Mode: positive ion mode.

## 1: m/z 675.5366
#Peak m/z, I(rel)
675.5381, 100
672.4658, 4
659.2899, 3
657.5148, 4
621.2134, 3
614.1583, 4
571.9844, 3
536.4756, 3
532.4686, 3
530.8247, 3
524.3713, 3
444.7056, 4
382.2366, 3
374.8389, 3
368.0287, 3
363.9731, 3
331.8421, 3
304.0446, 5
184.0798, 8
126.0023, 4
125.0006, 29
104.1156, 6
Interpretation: Ion formula probably C37H76N2O6P+. Eluted at 511 s.

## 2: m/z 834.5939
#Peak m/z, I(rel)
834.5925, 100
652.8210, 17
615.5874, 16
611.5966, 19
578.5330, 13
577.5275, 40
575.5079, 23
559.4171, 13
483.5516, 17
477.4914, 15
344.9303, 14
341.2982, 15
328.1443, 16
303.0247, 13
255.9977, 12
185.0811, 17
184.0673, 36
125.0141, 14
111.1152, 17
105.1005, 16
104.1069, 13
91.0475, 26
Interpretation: Ion formula probably C48H85NO8P+. Eluted at 537 s.

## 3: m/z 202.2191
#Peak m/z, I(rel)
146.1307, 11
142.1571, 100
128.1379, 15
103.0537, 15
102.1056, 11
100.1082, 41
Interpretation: Unassigned. Eluted at 514 s.

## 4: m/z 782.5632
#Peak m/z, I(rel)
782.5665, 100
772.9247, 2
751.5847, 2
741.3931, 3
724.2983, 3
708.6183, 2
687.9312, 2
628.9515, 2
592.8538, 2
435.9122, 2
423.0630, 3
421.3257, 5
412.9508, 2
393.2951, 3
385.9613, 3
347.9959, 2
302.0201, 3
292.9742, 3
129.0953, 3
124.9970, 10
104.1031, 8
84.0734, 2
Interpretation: Ion formula probably C44H81NO8P+. Eluted at 497 s.

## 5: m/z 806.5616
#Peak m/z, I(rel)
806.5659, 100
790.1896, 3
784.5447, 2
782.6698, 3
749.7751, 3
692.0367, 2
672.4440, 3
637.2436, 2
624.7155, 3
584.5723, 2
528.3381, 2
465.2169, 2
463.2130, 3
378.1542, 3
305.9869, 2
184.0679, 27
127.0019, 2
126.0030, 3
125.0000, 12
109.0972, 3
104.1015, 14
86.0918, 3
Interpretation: Composition C46H81NO8P+; not identified further. Eluted at 526 s.

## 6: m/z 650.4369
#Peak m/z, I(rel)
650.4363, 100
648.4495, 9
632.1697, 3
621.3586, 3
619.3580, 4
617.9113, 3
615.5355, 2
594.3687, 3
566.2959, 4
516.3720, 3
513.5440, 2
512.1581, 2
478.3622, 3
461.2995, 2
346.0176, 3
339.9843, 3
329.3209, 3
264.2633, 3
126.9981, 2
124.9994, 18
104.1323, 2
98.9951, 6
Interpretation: Ion formula probably C33H65NO9P+. A better scan would help confirm this. Eluted at 555 s.

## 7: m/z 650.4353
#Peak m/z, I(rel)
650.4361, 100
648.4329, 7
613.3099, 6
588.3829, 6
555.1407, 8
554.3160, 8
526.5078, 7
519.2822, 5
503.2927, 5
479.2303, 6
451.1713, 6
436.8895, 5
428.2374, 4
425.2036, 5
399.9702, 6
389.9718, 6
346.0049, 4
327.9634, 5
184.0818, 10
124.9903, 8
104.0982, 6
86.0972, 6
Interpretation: Ion formula probably C33H65NO9P+. A better scan would help confirm this. Eluted at 518 s.

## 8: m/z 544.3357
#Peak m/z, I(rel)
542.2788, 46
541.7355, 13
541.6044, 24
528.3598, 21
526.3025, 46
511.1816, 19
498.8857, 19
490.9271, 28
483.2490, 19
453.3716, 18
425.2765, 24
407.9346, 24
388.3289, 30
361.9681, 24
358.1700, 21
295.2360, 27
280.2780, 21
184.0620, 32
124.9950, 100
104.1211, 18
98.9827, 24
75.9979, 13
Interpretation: Ion formula probably C28H51NO7P+. Eluted at 551 s.

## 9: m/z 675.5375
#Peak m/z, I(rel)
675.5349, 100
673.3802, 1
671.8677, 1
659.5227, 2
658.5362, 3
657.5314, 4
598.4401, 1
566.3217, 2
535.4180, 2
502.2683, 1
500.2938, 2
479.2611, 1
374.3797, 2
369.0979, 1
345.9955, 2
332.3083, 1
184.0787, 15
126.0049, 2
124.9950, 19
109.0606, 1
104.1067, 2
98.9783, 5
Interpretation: Composition C37H76N2O6P+; not identified further. Eluted at 542 s.

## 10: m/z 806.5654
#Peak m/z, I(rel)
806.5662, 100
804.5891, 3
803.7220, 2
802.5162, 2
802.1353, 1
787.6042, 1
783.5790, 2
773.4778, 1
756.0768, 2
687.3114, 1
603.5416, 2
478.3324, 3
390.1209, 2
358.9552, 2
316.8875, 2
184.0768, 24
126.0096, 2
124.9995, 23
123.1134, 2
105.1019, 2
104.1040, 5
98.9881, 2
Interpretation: Ion formula probably C46H81NO8P+. Eluted at 560 s.

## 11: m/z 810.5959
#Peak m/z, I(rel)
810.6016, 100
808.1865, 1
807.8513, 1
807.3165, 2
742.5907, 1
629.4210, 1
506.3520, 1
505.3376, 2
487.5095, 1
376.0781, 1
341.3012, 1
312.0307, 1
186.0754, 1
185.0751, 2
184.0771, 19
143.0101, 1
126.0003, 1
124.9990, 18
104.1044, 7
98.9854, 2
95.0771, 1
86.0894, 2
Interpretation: Composition C46H85NO8P+; not identified further. A better scan would help confirm this. Eluted at 550 s.

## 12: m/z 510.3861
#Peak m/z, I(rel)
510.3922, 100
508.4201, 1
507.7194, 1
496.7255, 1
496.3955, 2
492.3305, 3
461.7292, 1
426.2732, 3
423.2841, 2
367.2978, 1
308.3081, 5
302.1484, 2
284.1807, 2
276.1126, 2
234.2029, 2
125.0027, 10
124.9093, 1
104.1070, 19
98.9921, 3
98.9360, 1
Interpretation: C26H57NO6P+; most likely C26H56NO6P as [M+H]+. No structure assigned. Class: Glycerophospholipids. (p = 0.82). Eluted at 552 s.
Peak formulas, by exact mass: m/z 510.3922 precursor | m/z 423.2841 C21H44O6P+ | m/z 104.1070 C5H14NO+

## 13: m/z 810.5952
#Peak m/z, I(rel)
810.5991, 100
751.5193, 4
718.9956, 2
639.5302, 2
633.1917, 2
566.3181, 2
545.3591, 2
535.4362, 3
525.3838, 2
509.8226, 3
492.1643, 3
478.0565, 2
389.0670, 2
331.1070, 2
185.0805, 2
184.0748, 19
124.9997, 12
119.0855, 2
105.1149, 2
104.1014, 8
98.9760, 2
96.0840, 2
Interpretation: C46H85NO8P+; most likely C46H84NO8P as [M+H]+. No structure assigned. (p = 0.79). Eluted at 520 s.
Peak formulas, by exact mass: m/z 810.5991 precursor | m/z 751.5193 C43H76O8P+ | m/z 545.3591 C29H54O7P+ | m/z 331.1070 C18H20O4P+ | m/z 184.0748 C12H10NO+ | m/z 119.0855 C9H11+

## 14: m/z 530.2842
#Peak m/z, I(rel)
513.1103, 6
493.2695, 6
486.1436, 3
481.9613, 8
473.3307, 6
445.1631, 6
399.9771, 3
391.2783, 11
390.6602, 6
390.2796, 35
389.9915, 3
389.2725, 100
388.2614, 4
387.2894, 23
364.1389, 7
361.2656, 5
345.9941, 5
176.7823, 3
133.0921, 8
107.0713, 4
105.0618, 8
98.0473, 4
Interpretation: Ion formula probably C26H45NO8P+. Eluted at 552 s.

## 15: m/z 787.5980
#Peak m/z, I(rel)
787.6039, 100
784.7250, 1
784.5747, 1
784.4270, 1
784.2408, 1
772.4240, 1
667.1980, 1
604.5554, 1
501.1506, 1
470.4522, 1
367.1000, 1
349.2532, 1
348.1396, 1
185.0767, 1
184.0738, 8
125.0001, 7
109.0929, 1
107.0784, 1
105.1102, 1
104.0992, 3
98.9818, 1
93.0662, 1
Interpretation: Ion formula probably C44H85NO8P+. The selected precursor is its M+1 isotope peak. (p = 0.70). Eluted at 566 s.

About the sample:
Instrument: micrOTOF-Q II
Run type: blank
Dataset: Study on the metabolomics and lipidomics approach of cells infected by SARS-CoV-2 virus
Keywords: mass spectrometry, metabolomics, lipidomics, SARS-CoV-2
